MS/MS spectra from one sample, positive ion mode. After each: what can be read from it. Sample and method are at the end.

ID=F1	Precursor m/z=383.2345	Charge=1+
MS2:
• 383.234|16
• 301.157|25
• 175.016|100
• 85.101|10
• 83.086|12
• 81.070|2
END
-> Low-mass fragments fit 85.101 C6H13+, 83.086 C6H11+. Candidate ion formulas, none certain: C21H36O4P+, score 0.71. The first would be C21H35O4P as [M+H]+. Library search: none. tR 10.9 min.

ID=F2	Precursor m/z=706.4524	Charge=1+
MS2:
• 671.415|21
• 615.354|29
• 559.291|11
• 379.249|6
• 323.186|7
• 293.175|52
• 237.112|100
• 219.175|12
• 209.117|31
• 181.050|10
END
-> Neutral losses: H2O + NH3 to 671.415. Tentative composition C39H64NO10+. tR 10.8 min.

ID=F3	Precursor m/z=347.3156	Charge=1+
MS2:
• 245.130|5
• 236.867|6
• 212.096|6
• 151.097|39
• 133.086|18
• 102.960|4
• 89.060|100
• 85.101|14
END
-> Likely 2-[2-(2-tetradecoxyethoxy)ethoxy]ethanol, CCCCCCCCCCCCCCOCCOCCOCCO or a close isomer (C20H42O4, [M+H]+). Likely class: Organooxygen compounds. tR 11.2 min.
Candidates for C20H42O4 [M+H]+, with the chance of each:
  71% 2-[2-(2-tetradecoxyethoxy)ethoxy]ethanol, CCCCCCCCCCCCCCOCCOCCOCCO
  29% other

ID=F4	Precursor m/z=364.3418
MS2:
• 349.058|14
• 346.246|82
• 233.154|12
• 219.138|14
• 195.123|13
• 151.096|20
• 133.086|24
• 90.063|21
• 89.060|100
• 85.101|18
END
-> Likely formula C20H42O4 ([M+NH4]+, ion C20H46NO4+). Likely class: Organooxygen compounds. This scan alone may not settle the call. tR 10.8 min.
Candidates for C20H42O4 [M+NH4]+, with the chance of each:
  42% 2-[2-(2-tetradecoxyethoxy)ethoxy]ethanol, CCCCCCCCCCCCCCOCCOCCOCCO
  58% other

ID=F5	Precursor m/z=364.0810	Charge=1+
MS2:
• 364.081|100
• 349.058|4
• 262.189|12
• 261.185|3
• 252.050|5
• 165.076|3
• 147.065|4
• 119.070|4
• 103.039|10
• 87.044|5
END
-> Low-mass fragments fit 165.076 C6H13O5+, 147.065 C6H11O4+, 119.070 C5H11O3+, 103.039 C4H7O3+, 87.044 C4H7O2+. Formula: undetermined. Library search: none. tR 10.8 min.

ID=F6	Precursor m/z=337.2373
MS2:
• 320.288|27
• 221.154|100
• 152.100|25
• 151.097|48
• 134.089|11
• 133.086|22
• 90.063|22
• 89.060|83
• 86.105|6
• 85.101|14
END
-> Assigned ions: 221.154 C14H21O2+, 151.097 C6H15O4+, 85.101 C6H13+. Likely formula C20H32O4 ([M+H]+, ion C20H33O4+). tR 10.8 min.

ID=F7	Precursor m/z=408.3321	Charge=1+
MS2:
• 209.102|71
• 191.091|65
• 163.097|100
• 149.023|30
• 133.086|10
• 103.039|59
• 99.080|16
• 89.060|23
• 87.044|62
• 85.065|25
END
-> Tentatively methyl 2-[2-[2-(2-dodecoxyethoxy)ethoxy]ethoxy]acetate, CCCCCCCCCCCCOCCOCCOCCOCC(=O)OC or a related isomer (C21H42O6, [M+NH4]+). This scan alone may not settle the call. tR 10.9 min.
Candidates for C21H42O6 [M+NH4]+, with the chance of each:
  60% methyl 2-[2-[2-(2-dodecoxyethoxy)ethoxy]ethoxy]acetate, CCCCCCCCCCCCOCCOCCOCCOCC(=O)OC
  40% other

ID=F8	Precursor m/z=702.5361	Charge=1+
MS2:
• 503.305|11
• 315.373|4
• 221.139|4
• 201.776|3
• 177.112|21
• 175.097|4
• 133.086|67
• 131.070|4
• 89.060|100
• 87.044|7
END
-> Tentative composition C35H76NO12+. tR 10.8 min.
Candidates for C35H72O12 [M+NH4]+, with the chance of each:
  41% CCCCCCCCCCCCCOCCOCCOCCOCCOCCOCCOCCOCCOCCOCCOCCO
  59% other

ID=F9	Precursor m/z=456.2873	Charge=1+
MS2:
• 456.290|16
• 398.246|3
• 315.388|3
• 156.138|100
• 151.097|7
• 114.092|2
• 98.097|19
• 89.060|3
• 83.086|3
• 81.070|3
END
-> Low-mass fragments fit 156.138 C9H18NO+, 151.097 C6H15O4+, 98.097 C6H12N+. Candidate ion formulas, none certain: C24H43NO5P+, score 0.40. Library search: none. tR 11.1 min.

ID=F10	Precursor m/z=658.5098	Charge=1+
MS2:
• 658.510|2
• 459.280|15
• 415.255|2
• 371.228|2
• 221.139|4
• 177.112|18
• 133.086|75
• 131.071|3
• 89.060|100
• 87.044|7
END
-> Likely formula C33H68O11 ([M+NH4]+, ion C33H72NO11+). Likely class: Organooxygen compounds. tR 10.8 min.
Candidates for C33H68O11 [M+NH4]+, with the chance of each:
  23% C13-Alcohol-10-ethoxylate, CCCCCCCCCCCCCOCCOCCOCCOCCOCCOCCOCCOCCOCCOCCO
  20% CCCCCCCCCCCC(C)OCCOCCOCCOCCOCCOCCOCCOCCOCCOCCO
  5% CC(C)CCCCCCCCCCOCCOCCOCCOCCOCCOCCOCCOCCOCCOCCO
  52% other

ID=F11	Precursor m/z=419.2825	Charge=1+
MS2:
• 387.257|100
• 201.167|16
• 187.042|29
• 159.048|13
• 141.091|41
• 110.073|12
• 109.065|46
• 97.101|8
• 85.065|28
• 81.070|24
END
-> Neutral losses: CH4O to 387.257. Low-mass fragments fit 141.091 C8H13O2+, 109.065 C7H9O+, 97.101 C7H13+, 85.065 C5H9O+, 81.070 C6H9+. Candidate ion formulas, none certain: C22H43O5S+, score 0.44. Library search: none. tR 10.8 min.

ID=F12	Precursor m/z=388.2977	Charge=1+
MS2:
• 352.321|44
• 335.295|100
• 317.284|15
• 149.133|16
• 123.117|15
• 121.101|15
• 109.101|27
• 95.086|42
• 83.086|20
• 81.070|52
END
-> Neutral losses: HCl to 352.321. Low-mass fragments fit 149.133 C11H17+, 123.117 C9H15+, 121.101 C9H13+, 109.101 C8H13+, 95.086 C7H11+, 83.086 C6H11+, 81.070 C6H9+. Formula: undetermined. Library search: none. tR 11.0 min.

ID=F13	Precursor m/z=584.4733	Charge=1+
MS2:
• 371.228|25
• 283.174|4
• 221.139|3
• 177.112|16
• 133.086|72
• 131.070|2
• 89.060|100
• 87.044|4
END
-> Main product ions: 371.228 C16H35O9+, 177.112 C8H17O4+, 133.086 C6H13O3+, 89.060 C4H9O2+. Tentatively CCCCCCCCCCCCCCOCCOCCOCCOCCOCCOCCOCCOCCO or a related isomer (C30H62O9, [M+NH4]+). Likely class: Organooxygen compounds. tR 11.1 min.
Candidates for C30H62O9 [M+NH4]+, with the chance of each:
  60% CCCCCCCCCCCCCCOCCOCCOCCOCCOCCOCCOCCOCCO
  40% other

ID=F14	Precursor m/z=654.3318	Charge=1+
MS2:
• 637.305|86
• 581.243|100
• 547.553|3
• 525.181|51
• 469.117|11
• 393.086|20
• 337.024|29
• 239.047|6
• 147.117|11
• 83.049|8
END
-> Neutral losses: NH3 to 637.305. Assigned ions: 637.305 C33H51O8P2+, 581.243 C29H43O8P2+. Tentatively CC(C)(C)c1ccc(OP2(=O)OCC3(CO2)COP(=O)(Oc2ccc(C(C)(C)C)cc2C(C)(C)C)OC3)c(C(C)(C)C)c1 (C33H50O8P2, [M+NH4]+). Likely class: Organic phosphoric acids and derivatives. tR 10.9 min.
Candidates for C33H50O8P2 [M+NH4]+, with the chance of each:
  66% CC(C)(C)c1ccc(OP2(=O)OCC3(CO2)COP(=O)(Oc2ccc(C(C)(C)C)cc2C(C)(C)C)OC3)c(C(C)(C)C)c1
  34% other

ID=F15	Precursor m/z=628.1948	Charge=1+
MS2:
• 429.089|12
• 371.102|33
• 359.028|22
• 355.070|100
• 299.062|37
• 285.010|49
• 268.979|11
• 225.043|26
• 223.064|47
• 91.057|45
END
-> Likely siloxane background ion. tR 11.4 min.

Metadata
Source given for the study: Ocean Environmental Samples
Mass spectrometer: Q Exactive
Method: Q Exactive LC-MS
Title: 220420 PlumesBlooms EnvMetabOrbi
Tags: Ocean
MassIVE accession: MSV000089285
